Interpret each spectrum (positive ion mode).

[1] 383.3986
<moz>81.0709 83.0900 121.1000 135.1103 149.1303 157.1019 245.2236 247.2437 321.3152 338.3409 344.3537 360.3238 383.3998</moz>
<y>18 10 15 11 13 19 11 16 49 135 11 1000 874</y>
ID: Ion formula C24H51N2O+; adduct and structure open. This scan alone may not settle the call. Eluted at 4.5 min.

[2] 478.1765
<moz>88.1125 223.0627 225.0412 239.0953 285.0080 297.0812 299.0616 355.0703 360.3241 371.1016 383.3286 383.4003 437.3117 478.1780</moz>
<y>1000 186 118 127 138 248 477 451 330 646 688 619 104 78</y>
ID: Likely siloxane background ion. Eluted at 4.5 min.

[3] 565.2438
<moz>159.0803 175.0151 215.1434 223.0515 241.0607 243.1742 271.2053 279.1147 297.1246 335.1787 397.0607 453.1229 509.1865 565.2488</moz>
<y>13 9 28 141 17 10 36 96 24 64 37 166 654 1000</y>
<ann>"" "" "C15H19O+" "C11H12O3P+" "" "" "C19H27O+" "C15H20O3P+" "" "" "C17H19O7P2+" "C21H27O7P2+" "C25H35O7P2+ (C4H8 lost)" "precursor"</ann>
ID: Best ion formula, uncertain: C29H43O7P2+. Eluted at 4.8 min.

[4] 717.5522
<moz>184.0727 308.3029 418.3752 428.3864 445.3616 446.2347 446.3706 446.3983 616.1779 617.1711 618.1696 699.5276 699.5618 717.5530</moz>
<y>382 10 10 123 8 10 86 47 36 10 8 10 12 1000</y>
<ann>"C5H15NO4P+" "" "" "" "" "" "" "C29H52NO2+" "" "" "" "" "" "precursor"</ann>
ID: Likely formula C39H77N2O7P ([M+H]+, ion C39H78N2O7P+). This scan alone may not settle the call. Eluted at 5.1 min.

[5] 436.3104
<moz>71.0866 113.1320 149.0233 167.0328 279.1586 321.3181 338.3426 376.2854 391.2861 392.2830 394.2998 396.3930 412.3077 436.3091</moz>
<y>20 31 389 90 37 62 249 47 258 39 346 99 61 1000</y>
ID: Mass differences fit C2H2O to 394.2998. By mass alone: 113.1320 C8H17+, 71.0866 C5H11+. Tentative formulas, best first: C22H46NO5S+ 0.22. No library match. Eluted at 4.5 min.

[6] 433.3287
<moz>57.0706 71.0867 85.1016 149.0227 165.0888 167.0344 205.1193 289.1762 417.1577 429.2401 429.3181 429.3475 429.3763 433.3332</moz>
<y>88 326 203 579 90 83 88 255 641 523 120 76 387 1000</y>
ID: Ion formula C27H45O4+; adduct and structure open. This scan alone may not settle the call. Eluted at 5.2 min.

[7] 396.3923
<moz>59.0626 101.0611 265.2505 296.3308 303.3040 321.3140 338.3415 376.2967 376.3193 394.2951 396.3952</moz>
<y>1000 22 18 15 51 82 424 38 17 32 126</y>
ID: Best ion formula, uncertain: C24H50N3O+. Another ion of the same compound would help confirm this. Much of the strong signal is not assigned to this ion. Eluted at 4.5 min.

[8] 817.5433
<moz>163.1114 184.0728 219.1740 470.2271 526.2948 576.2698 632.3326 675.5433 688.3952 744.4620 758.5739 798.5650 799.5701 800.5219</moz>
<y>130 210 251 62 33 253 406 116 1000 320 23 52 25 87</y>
<ann>"C11H15O+" "" "C15H23O+" "C25H32N3O6+" "" "C32H38N3O7+" "C36H46N3O7+" "" "C40H54N3O7+" "C44H62N3O7+ (C4H11N lost)" "" "" "" "C48H70N3O7+ (NH3 lost)"</ann>
ID: Best ion formula, uncertain: C48H73N4O7+. This scan alone may not settle the call. Eluted at 5.2 min.

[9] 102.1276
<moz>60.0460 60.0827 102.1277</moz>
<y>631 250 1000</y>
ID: Best ion formula, uncertain: C6H16N+. Eluted at 4.4 min.

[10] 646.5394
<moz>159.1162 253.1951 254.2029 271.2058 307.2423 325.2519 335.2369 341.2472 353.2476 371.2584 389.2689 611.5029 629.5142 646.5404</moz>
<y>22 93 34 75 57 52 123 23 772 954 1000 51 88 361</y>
<ann>"" "C19H25+" "" "C19H27O+" "C23H31+" "C23H33O+" "C24H31O+" "" "C24H33O2+" "" "C24H37O4+" "C40H67O4+ (H2O + NH3 lost)" "C40H69O5+ (NH3 lost)" "precursor"</ann>
ID: Best ion formula, uncertain: C40H72NO5+. Eluted at 4.9 min.

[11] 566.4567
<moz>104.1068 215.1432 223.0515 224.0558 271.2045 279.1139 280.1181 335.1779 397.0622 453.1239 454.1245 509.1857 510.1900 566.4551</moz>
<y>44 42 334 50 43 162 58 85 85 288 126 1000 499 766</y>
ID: Best ion formula, uncertain: C30H65NO6P+. Eluted at 4.8 min.

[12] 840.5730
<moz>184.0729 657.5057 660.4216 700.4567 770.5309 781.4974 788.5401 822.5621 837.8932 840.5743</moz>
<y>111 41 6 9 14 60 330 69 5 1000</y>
<ann>"C5H15NO4P+" "" "" "" "C42H77NO9P+ (C4H6O lost)" "C43H74O10P+ (C3H9N lost)" "C42H79NO10P+ (C4H4 lost)" "C46H81NO9P+ (H2O lost)" "" "precursor"</ann>
ID: Tentatively the lipid PC 38:5;O2 (C46H82NO10P, [M+H]+). Eluted at 4.4 min.

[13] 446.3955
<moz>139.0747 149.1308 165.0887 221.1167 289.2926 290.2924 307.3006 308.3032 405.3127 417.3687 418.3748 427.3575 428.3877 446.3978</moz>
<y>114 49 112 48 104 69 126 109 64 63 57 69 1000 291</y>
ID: Tentative formulas, best first: C24H52N3O4+ 0.09. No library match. Eluted at 5.1 min.

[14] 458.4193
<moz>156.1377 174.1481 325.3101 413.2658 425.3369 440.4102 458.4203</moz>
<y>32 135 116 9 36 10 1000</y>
<ann>"C9H18NO+" "C9H20NO2+" "C21H41O2+" "" "" "C27H54NO3+ (H2O lost)" "precursor"</ann>
ID: Best ion formula, uncertain: C27H56NO4+. This scan alone may not settle the call. Eluted at 5.1 min.

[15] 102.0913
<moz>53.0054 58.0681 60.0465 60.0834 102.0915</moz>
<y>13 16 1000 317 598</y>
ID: Best ion formula, uncertain: C5H12NO+. Eluted at 5.1 min.

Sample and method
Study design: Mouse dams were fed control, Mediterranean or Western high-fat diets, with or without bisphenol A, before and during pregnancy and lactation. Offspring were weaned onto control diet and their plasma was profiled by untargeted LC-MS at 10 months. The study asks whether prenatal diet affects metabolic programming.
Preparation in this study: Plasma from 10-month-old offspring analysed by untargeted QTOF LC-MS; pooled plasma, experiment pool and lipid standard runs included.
Run details: run type: pooled QC
Project: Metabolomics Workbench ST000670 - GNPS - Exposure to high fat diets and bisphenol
Tags: Metabolomics Workbench, ST000670, MS analysis
